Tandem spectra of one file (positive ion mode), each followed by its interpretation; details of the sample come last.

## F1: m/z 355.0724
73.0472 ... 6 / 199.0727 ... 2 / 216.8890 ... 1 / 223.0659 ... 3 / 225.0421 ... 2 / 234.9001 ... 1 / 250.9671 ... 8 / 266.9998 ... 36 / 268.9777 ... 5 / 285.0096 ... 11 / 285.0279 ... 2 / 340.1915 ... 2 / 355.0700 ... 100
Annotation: Reads as siloxane background ion. RT = 548 s

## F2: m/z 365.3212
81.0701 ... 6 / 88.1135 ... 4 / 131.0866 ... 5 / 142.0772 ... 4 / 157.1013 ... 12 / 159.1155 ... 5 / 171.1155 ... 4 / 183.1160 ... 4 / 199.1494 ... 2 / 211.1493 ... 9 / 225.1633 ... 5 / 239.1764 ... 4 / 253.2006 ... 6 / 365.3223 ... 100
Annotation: Ion formula probably C27H41+. RT = 551 s.
Peak formulas, by exact mass: 81.0701 C6H9+ | 131.0866 C10H11+ | 142.0772 C11H10+• | 157.1013 C12H13+ | 183.1160 C14H15+ | 199.1494 C15H19+ | 211.1493 C16H19+ | 225.1633 C17H21+ | 365.3223 precursor

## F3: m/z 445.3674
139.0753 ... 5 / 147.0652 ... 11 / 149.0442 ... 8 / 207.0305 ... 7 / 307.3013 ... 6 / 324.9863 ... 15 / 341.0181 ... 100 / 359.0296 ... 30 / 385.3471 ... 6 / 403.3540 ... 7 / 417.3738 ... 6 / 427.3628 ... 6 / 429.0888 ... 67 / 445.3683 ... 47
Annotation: Reads as siloxane background ion. RT = 551 s

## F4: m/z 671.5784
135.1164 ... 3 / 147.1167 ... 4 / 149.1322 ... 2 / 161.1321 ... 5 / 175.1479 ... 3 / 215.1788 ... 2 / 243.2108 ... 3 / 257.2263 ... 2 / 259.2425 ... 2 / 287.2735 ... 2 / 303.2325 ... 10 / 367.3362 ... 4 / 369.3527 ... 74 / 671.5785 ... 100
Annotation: Probably CE 20:5, C47H74O2, as [M+H]+. RT = 552 s.
Peak formulas, by exact mass: 135.1164 C10H15+ | 147.1167 C11H15+ | 161.1321 C12H17+ | 243.2108 C18H27+ | 303.2325 C20H31O2+ | 367.3362 C27H43+ | 369.3527 C27H45+ | 671.5785 precursor

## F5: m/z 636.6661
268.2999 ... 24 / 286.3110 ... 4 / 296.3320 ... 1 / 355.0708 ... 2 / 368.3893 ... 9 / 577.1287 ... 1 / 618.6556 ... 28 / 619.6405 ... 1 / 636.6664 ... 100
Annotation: Tentatively N-[(2S,3R)-3-hydroxyoctadecan-2-yl]tetracosanamide, CCCCCCCCCCCCCCCCCCCCCCCC(=O)NC(C)C(O)CCCCCCCCCCCCCCC or a related isomer (C42H85NO2, [M+H]+). RT = 560 s.
Ranked candidates for C42H85NO2 [M+H]+: N-[(2S,3R)-3-hydroxyoctadecan-2-yl]tetracosanamide, CCCCCCCCCCCCCCCCCCCCCCCC(=O)NC(C)C(O)CCCCCCCCCCCCCCC, p=0.53 | N-(1-hydroxyoctadecan-2-yl)tetracosanamide, CCCCCCCCCCCCCCCCCCCCCCCC(=O)NC(CO)CCCCCCCCCCCCCCCC, p=0.05 | not listed, p=0.42
Peak formulas, by exact mass: 268.2999 C18H38N+ | 286.3110 C18H40NO+ | 368.3893 C24H50NO+ | 618.6556 C42H84NO+ (H2O lost) | 636.6664 precursor

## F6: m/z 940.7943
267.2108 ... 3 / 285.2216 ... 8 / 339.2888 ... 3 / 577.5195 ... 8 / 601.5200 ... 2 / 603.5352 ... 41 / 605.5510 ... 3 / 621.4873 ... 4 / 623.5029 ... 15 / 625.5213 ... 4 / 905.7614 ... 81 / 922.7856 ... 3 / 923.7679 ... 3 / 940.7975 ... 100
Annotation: Ion formula probably C59H106NO7+. RT = 568 s.
Peak formulas, by exact mass: 285.2216 C20H29O+ | 577.5195 C37H69O4+ | 603.5352 C39H71O4+ | 623.5029 C41H67O4+ | 625.5213 C41H69O4+ | 905.7614 C59H101O6+ (H2O + NH3 lost) | 940.7975 precursor

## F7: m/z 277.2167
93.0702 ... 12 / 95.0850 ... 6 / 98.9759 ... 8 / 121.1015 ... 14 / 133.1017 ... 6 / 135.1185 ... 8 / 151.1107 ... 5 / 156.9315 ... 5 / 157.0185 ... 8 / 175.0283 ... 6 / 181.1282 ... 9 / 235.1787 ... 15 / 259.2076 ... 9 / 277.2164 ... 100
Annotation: Composition C18H29O2+; not identified further. RT = 568 s

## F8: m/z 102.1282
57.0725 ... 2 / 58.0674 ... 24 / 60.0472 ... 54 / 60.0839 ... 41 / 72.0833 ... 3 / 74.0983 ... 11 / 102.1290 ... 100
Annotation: Ion formula probably C6H16N+. Much of the strong signal is not assigned to this ion. RT = 573 s

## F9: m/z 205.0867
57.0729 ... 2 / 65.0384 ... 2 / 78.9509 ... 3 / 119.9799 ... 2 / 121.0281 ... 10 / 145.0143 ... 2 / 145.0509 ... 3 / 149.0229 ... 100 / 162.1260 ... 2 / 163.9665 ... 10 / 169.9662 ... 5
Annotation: [M+H-H2O]+ of C12H14O4; probably Monobutyl phthalate, CCCCOC(=O)c1ccccc1C(=O)O or a near isomer. Class: Benzene and substituted derivatives. RT = 579 s.
Ranked candidates for C12H14O4 [M+H-H2O]+: Monobutyl phthalate, CCCCOC(=O)c1ccccc1C(=O)O, p=0.39 | not listed, p=0.61
Peak formulas, by exact mass: 121.0281 C7H5O2+ (C5H8O lost) | 149.0229 C8H5O3+ (C4H8 lost)

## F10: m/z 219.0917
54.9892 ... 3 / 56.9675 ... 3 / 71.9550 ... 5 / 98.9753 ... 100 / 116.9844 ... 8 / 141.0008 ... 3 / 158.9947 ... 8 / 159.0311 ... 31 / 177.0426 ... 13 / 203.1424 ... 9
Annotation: Reads as metal adduct ion. RT = 584 s

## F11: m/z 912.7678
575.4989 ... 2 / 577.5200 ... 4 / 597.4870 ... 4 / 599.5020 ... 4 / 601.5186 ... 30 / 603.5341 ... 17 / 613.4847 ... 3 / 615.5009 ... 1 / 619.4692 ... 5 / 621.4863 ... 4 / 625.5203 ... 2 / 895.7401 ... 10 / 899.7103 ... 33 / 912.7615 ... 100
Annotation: Ion formula probably C57H102NO7+. Class: Glycerolipids. RT = 590 s.
Peak formulas, by exact mass: 577.5200 C37H69O4+ | 597.4870 C39H65O4+ | 599.5020 C39H67O4+ | 601.5186 C39H69O4+ | 603.5341 C39H71O4+ | 613.4847 C39H65O5+ | 615.5009 C39H67O5+ | 625.5203 C41H69O4+ | 895.7401 C57H99O7+ (NH3 lost) | 912.7615 precursor

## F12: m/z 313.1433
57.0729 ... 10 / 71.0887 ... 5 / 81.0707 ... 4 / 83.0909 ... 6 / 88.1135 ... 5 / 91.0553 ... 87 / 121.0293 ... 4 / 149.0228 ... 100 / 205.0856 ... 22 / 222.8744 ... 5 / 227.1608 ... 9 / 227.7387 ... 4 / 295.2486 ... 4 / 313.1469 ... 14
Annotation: [M+H]+ of C19H20O4; probably Benzyl butyl phthalate, CCCCOC(=O)c1ccccc1C(=O)OCc1ccccc1 or a near isomer. Class: Benzene and substituted derivatives. RT = 591 s.
Ranked candidates for C19H20O4 [M+H]+: Benzyl butyl phthalate, CCCCOC(=O)c1ccccc1C(=O)OCc1ccccc1, p=0.87 | not listed, p=0.13
Peak formulas, by exact mass: 81.0707 C6H9+ | 91.0553 C7H7+ | 149.0228 C8H5O3+ | 205.0856 C12H13O3+ | 313.1469 precursor

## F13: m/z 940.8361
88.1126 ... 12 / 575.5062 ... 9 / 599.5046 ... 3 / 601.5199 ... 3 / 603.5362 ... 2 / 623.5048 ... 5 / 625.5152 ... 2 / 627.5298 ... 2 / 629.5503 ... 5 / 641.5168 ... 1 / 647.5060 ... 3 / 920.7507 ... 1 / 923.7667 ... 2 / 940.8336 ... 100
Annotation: Ion formula probably C60H110NO6+. RT = 604 s.
Peak formulas, by exact mass: 575.5062 C37H67O4+ | 599.5046 C39H67O4+ | 601.5199 C39H69O4+ | 603.5362 C39H71O4+ | 625.5152 C41H69O4+ | 629.5503 C41H73O4+ | 641.5168 C41H69O5+ | 940.8336 precursor

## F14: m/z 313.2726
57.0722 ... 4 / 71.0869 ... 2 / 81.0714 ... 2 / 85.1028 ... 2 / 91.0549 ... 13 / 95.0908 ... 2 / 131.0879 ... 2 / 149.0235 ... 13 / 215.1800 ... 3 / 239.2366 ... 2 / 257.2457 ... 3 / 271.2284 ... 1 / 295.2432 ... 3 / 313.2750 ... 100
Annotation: By mass alone: 91.0549 C7H7+. Often a marker: 91.0549 (benzyl or tropylium); isomers are possible. No formula scored well. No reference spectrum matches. RT = 609 s

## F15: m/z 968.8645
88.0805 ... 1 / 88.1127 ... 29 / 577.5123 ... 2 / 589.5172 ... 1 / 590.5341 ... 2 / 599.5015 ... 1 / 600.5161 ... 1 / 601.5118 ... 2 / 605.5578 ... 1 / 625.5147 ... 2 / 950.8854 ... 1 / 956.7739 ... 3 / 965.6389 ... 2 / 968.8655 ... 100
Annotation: Ion formula probably C62H114NO6+. This scan alone may not settle the call. RT = 619 s.
Peak formulas, by exact mass: 590.5341 C34H72NO6+ | 600.5161 C35H70NO6+ | 968.8655 precursor

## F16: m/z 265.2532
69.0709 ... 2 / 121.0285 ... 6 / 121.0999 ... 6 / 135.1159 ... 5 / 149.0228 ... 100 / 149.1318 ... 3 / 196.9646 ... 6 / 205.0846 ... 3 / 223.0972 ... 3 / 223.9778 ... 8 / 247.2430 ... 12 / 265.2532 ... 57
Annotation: Ion formula probably C18H33O+. Possibly formed in the source. Much of the strong signal is not assigned to this ion. RT = 637 s

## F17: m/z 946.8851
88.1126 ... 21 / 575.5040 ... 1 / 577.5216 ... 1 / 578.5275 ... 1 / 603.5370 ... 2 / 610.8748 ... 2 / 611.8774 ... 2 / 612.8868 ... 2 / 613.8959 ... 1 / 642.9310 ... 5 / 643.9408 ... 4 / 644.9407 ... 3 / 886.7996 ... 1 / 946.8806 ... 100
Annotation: Ion formula probably C60H116NO6+. This scan alone may not settle the call. RT = 639 s.
Peak formulas, by exact mass: 575.5040 C37H67O4+ | 577.5216 C37H69O4+ | 603.5370 C39H71O4+ | 946.8806 precursor

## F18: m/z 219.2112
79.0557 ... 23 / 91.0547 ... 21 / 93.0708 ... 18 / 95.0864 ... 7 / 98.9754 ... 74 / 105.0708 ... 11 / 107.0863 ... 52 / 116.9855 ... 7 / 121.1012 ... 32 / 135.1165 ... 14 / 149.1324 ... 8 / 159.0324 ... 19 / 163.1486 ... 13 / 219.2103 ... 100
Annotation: Ion formula probably C16H27+. RT = 643 s.
Peak formulas, by exact mass: 91.0547 C7H7+ | 93.0708 C7H9+ | 95.0864 C7H11+ | 105.0708 C8H9+ | 107.0863 C8H11+ | 121.1012 C9H13+ (C7H14 lost) | 135.1165 C10H15+ (C6H12 lost) | 149.1324 C11H17+ (C5H10 lost) | 163.1486 C12H19+ (C4H8 lost) | 219.2103 precursor

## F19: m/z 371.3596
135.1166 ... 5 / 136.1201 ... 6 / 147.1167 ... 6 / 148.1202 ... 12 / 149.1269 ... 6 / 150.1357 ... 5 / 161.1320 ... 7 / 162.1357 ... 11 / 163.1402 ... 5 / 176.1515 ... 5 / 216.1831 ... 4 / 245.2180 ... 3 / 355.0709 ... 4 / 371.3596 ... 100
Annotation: By mass alone: 161.1320 C12H17+, 147.1167 C11H15+, 135.1166 C10H15+. No formula scored well. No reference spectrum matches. RT = 644 s

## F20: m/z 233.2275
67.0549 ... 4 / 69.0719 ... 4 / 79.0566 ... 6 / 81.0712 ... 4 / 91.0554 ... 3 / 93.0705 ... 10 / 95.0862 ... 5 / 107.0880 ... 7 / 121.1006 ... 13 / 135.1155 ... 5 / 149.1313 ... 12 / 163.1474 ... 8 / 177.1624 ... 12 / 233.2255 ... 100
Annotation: Composition C17H29+; not identified further. This scan alone may not settle the call. RT = 645 s

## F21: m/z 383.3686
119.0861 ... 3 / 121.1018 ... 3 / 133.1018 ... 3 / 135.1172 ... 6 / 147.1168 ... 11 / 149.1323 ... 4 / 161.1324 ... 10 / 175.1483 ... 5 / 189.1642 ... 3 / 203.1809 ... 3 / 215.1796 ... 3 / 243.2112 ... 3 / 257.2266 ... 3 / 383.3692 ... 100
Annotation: Composition C28H47+; not identified further. Class: Steroids and steroid derivatives. RT = 650 s.
Ranked candidates: Campesterol, CC(C)C(C)CCC(C)C1CCC2C3CC=C4CC(O)CCC4(C)C3CCC12C as [M+H-H2O]+, p=0.30 | 6alpha-hydroxycampestanol, CC(C)C(C)CCC(C)C1CCC2C3CC(O)C4CC(O)CCC4(C)C3CCC12C as [M+H-2H2O]+, p=0.04 | not listed, p=0.66
Peak formulas, by exact mass: 119.0861 C9H11+ | 121.1018 C9H13+ | 133.1018 C10H13+ | 135.1172 C10H15+ | 147.1168 C11H15+ | 149.1323 C11H17+ | 161.1324 C12H17+ | 175.1483 C13H19+ | 189.1642 C14H21+ | 203.1809 C15H23+ | 215.1796 C16H23+ | 243.2112 C18H27+ | 257.2266 C19H29+ | 383.3692 precursor

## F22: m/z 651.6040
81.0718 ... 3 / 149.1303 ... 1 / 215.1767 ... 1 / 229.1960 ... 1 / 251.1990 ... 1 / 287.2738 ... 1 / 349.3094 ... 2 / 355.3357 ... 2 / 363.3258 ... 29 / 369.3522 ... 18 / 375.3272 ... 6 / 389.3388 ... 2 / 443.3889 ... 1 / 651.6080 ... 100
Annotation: A weak lead: CE 18:1, C45H78O2, [M+H]+. RT = 655 s.
Peak formulas, by exact mass: 229.1960 C17H25+ | 287.2738 C21H35+ | 349.3094 C23H41O2+ | 355.3357 C26H43+ | 363.3258 C24H43O2+ | 369.3522 C27H45+ | 375.3272 C25H43O2+ | 389.3388 C26H45O2+ | 651.6080 precursor

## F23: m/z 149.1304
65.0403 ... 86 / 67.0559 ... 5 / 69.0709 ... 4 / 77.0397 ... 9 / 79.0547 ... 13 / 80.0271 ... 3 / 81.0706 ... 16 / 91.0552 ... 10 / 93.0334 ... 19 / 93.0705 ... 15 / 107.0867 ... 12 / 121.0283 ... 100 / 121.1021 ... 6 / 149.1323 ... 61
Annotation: No formula scored well. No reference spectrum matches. RT = 657 s

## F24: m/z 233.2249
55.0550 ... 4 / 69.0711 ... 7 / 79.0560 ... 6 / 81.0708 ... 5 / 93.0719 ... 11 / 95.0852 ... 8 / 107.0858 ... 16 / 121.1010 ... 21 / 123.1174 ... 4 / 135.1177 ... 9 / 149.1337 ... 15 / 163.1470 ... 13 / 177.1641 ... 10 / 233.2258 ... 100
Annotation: By mass alone: 121.1010 C9H13+, 107.0858 C8H11+, 95.0852 C7H11+, 55.0550 C4H7+. No formula scored well. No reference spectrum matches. RT = 658 s

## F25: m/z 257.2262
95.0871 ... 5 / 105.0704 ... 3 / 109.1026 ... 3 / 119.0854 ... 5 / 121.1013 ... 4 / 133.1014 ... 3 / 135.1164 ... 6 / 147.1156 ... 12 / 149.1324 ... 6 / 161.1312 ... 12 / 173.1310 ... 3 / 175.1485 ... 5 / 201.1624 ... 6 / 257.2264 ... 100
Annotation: Composition C19H29+; not identified further. RT = 659 s

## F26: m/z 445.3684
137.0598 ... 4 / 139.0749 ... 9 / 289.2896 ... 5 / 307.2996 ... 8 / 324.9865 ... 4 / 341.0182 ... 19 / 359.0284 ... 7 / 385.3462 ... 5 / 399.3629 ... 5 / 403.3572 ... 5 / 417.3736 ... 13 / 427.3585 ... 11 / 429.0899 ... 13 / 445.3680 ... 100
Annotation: Reads as siloxane background ion. RT = 660 s

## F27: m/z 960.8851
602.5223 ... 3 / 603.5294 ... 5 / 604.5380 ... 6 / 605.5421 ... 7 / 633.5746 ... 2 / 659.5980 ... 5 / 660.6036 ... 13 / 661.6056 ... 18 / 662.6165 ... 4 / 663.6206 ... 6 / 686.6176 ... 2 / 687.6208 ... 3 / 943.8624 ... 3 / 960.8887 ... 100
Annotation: Ion formula probably C61H116NO6+. The selected precursor is its M+2 isotope peak. RT = 662 s

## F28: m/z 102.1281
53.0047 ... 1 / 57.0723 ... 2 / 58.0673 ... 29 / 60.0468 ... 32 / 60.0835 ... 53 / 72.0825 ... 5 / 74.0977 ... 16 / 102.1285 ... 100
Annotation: Ion formula probably C6H16N+. RT = 691 s

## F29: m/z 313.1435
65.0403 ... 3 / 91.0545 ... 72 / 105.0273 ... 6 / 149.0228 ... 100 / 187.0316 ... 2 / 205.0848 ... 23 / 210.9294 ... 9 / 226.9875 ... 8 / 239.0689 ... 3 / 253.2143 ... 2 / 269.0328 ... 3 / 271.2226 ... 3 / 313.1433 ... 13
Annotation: Ranked ion formulas (unconfirmed): C19H21O4+ (49% of fragment height). Top candidate: [M+H]+ of C19H20O4. Assuming C19H21O4+: assigned ions: 205.0848 C12H13O3+, 149.0228 C8H5O3+, 91.0545 C7H7+. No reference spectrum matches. RT = 696 s

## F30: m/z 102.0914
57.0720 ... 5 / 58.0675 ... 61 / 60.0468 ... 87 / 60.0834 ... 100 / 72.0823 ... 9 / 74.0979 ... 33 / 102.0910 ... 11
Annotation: Ion formula probably C5H12NO+. Much of the strong signal is not assigned to this ion. RT = 738 s

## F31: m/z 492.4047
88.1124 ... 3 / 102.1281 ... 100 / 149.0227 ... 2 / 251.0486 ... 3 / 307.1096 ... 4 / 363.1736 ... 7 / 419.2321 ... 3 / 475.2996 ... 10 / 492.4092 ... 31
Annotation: By mass alone: 102.1281 C6H16N+. Ranked ion formulas (unconfirmed): C30H54NO4+ (44% of fragment height). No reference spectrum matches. RT = 743 s

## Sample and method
Study design: Pregnant sheep were exposed to three doses of bisphenol A (BPA) during gestation, and plasma lipid profiles were compared with untreated controls. The aim is to test whether gestational BPA exposure alters circulating free fatty acids and causes dyslipidemia.
Sample: run type: pooled QC
Dataset: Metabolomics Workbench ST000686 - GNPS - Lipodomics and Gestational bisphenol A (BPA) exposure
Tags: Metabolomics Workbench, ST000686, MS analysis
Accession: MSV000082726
